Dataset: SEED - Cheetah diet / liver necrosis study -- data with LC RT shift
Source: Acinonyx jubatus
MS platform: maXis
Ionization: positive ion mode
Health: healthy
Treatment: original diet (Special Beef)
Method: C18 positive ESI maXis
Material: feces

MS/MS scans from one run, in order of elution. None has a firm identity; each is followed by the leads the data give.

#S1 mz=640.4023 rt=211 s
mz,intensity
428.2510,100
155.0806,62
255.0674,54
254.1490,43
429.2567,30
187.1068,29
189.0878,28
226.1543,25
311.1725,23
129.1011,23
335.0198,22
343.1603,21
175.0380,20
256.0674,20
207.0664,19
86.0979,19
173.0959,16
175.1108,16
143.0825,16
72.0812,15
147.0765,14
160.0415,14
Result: Small ions: 147.0765 C5H11N2O3+, 72.0812 C4H10N+.

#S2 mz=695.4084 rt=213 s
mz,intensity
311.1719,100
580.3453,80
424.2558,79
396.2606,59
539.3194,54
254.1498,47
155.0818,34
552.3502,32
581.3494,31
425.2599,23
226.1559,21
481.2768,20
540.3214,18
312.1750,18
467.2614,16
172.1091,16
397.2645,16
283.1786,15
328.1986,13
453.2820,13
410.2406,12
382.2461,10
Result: Best ion formula, uncertain: C32H55N8O9+.
Annotated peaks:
- 155.0818 C7H11N2O2+
- 172.1091 C7H14N3O2+
- 226.1559 C11H20N3O2+
- 254.1498 C12H20N3O3+
- 311.1719 C14H23N4O4+
- 328.1986 C14H26N5O4+
- 382.2461 C18H32N5O4+
- 467.2614 C21H35N6O6+
- 481.2768 C22H37N6O6+
- 539.3194 C25H43N6O7+
- 552.3502 C26H46N7O6+
- 580.3453 C27H46N7O7+

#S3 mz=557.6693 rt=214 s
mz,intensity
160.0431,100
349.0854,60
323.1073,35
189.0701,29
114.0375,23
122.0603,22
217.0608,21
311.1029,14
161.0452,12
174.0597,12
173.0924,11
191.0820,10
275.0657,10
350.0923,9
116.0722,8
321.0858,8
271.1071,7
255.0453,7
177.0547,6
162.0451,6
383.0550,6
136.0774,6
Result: Small ions: 173.0924 C7H13N2O3+, 122.0603 C7H8NO+.

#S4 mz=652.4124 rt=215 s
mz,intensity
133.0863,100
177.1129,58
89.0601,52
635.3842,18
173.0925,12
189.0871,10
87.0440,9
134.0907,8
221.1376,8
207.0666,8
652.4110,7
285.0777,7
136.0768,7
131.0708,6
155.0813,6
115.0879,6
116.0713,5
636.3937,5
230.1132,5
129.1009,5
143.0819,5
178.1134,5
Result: [M+NH4]+ of C28H58O15, probably HO-PEG14-OH, OCCOCCOCCOCCOCCOCCOCCOCCOCCOCCOCCOCCOCCOCCO. Class: Organooxygen compounds.
Candidates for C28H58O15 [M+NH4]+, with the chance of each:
- HO-PEG14-OH, OCCOCCOCCOCCOCCOCCOCCOCCOCCOCCOCCOCCOCCOCCO: 0.82
- something else: 0.18
Annotated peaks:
- 87.0440 C4H7O2+
- 89.0601 C4H9O2+
- 131.0708 C6H11O3+
- 133.0863 C6H13O3+
- 177.1129 C8H17O4+
- 635.3842 C28H59O15+ (NH3 lost)
- 652.4110 precursor

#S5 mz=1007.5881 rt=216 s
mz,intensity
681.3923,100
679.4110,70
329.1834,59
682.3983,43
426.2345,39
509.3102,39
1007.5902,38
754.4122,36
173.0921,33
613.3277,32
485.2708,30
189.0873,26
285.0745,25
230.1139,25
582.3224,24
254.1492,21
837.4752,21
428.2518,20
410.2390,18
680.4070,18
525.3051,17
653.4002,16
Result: Small ions: 173.0921 C7H13N2O3+.

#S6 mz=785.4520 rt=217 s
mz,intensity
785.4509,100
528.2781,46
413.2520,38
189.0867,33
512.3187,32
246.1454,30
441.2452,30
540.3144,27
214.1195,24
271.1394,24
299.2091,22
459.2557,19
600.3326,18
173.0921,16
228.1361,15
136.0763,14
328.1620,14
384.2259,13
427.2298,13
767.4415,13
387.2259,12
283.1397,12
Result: Mass differences fit H2O to 767.4415. Small ions: 173.0921 C7H13N2O3+, 136.0763 C8H10NO+.

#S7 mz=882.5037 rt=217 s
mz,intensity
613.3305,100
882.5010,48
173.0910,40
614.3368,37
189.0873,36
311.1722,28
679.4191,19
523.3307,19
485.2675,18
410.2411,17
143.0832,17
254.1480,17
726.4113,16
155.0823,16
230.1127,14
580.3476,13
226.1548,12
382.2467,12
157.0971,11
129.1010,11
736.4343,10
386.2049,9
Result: Small ions: 157.0971 C7H13N2O2+, 155.0823 C7H11N2O2+.

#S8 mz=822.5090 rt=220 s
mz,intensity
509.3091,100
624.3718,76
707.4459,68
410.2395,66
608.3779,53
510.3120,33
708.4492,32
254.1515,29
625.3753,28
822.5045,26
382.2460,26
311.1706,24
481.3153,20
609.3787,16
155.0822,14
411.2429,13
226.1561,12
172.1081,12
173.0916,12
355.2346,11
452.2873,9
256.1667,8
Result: Small ions: 172.1081 C7H14N3O2+, 155.0822 C7H11N2O2+.
